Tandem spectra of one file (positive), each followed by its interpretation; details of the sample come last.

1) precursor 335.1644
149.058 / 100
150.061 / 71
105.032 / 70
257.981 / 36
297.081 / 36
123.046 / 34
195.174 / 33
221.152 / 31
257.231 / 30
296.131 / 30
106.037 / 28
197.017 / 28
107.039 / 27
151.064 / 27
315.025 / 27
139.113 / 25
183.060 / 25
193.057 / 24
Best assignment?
Best ion formula, uncertain: C20H24NaO3+. This ion alone may not settle the call. It comes off at 227 s.

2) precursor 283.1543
107.048 / 100 = C7H7O+
189.127 / 20 = C13H17O+
108.051 / 15
133.063 / 10 = C9H9O+
147.077 / 5
190.131 / 4
121.062 / 3
159.134 / 3
105.033 / 2
111.117 / 2
239.088 / 2
247.241 / 2
160.081 / 2
177.165 / 2
267.049 / 2
157.099 / 2
159.112 / 2
247.016 / 2
Identity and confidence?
Best ion formula, uncertain: C15H23O5+. It comes off at 256 s.

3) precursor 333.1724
149.058 / 100 = C9H9O2+
105.033 / 32 = C7H5O+
150.062 / 17
177.090 / 16 = C11H13O2+
201.108 / 12
106.030 / 7
273.168 / 6
105.067 / 5 = C8H9+
229.060 / 5
247.076 / 5
151.066 / 5
116.079 / 5
149.030 / 5
195.094 / 5
217.085 / 5 = C13H13O3+
222.114 / 5
245.095 / 5 = C18H13O+
333.174 / 5
What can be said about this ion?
Best ion formula, uncertain: C19H25O5+. This ion alone may not settle the call. It comes off at 253 s.

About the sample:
Organism: Homo sapiens
Instrument: maXis
Preparation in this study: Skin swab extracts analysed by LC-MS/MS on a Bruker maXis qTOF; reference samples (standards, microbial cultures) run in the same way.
This injection: material: skin swab
Study: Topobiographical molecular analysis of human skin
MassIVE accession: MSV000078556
